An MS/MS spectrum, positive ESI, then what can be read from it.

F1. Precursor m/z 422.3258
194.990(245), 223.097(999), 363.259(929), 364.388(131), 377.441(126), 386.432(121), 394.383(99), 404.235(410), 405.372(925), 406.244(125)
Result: Tentative composition C25H44NO4+. Much of the strong signal is not assigned to this ion. Retention 22.5 min.

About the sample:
Organism: Papio anubis
Instrument: LTQ Orbitrap Velos (Thermo Scientific)
This injection: material: fetal cardiac tissue
Data set: MetaboLights MTBLS426 - GNPS Sexual dimorphism in the fetal cardiac response to maternal nutrient restriction.
Accession: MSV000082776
